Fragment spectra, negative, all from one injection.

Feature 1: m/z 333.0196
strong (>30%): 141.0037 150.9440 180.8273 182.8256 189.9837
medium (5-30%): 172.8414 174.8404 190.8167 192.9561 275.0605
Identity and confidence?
Tentative composition C9H18BrO8-. A better scan would help confirm this. Some main peaks are unassigned, so the spectrum may be mixed. Elutes at 26 s.

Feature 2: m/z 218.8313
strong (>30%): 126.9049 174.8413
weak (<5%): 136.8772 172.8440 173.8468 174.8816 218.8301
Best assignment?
Reads as inorganic or metal-containing ion. (p = 0.80). Elutes at 32 s.

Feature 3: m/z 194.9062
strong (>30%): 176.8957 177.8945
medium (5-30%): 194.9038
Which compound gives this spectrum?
Reads as inorganic or metal-containing ion. (p = 0.80). Elutes at 8 s.

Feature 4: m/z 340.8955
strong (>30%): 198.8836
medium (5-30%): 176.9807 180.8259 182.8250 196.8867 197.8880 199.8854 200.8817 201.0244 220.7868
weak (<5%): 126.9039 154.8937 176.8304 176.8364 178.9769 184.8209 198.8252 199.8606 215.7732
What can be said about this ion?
Reads as inorganic or metal-containing ion. (p = 0.80). Elutes at 28 s.

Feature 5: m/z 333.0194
strong (>30%): 126.9043 [BrO3-] 168.9127 228.8139
What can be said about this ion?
Tentative composition C9H18BrO8-. A better scan would help confirm this. (p = 0.70). Elutes at 30 s.

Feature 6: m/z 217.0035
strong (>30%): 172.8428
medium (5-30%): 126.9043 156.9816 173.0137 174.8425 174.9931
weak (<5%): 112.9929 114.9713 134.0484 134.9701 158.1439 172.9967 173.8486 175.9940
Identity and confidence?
Reads as inorganic or metal-containing ion. A better scan would help confirm this. (p = 0.78). Elutes at 33 s.

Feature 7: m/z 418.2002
strong (>30%): 190.0999 [C12H14O2-•] 310.1362 418.2008 [C22H24N7O2- precursor]
What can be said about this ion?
Tentative composition C22H24N7O2-. (p = 0.80). Elutes at 318 s.
Chance of each structure for C22H25N7O2 [M-H]-: Cn1cc(-c2[nH]c3cc(NC(=O)C(N)C4CCCCC4)cc4c3c2C=NNC4=O)cn1 12% | something else 88%

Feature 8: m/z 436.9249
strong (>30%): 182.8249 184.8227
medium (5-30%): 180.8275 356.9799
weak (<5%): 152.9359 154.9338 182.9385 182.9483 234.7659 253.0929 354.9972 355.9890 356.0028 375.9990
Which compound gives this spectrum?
Reads as inorganic or metal-containing ion. (p = 0.80). Elutes at 30 s.

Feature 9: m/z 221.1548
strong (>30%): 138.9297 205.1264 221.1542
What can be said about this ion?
Ion formula C14H21O2-; adduct and structure open. A better scan would help confirm this. Elutes at 328 s.

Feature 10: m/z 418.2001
strong (>30%): 190.0992 [C10H12N3O-] 201.1148 [C11H13N4-] 418.2010 [C22H24N7O2- precursor]
medium (5-30%): 137.0362 [C6H5N2O2-] 146.0690 148.0656 163.0885 [C9H11N2O-] 191.1042 225.0713 252.0881 310.1295 378.8752
Best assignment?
Ion C22H24N7O2-, likely [M-H]- of C22H25N7O2; structure open. (p = 0.73). Elutes at 325 s.

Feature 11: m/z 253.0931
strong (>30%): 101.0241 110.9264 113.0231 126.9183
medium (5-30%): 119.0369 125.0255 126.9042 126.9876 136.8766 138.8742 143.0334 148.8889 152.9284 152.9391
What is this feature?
Tentative composition C9H17O8-. A better scan would help confirm this. Some main peaks are unassigned, so the spectrum may be mixed. Elutes at 28 s.

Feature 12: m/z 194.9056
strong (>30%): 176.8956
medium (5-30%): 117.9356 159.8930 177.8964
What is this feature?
Reads as inorganic or metal-containing ion. (p = 0.80). Elutes at 10 s.

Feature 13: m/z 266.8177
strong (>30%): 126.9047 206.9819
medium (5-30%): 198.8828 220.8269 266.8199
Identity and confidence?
Reads as inorganic or metal-containing ion. (p = 0.80). Elutes at 32 s.

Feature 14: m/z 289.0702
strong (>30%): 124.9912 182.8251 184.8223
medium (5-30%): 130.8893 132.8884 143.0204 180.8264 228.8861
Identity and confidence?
Ion formula C9H18ClO8-; adduct and structure open. Another ion of the same compound would help confirm this. Some main peaks are unassigned, so the spectrum may be mixed. Elutes at 26 s.

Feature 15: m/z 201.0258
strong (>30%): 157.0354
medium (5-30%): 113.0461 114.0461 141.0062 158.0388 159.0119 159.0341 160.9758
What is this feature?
Tentative composition C5H5N4O5-. A better scan would help confirm this. Elutes at 35 s.

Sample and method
Organism: Asparagopsis taxiformis
Mass spectrometer: Bruker timsTOF
Time: Fall
Material: gametophyte thalli
Sampling year: 2022
Sample: temp: 26; chromatography: Reversed phase; Phenomenex Kinetex C18 (50 x 2.1mm,1.7um)
Title: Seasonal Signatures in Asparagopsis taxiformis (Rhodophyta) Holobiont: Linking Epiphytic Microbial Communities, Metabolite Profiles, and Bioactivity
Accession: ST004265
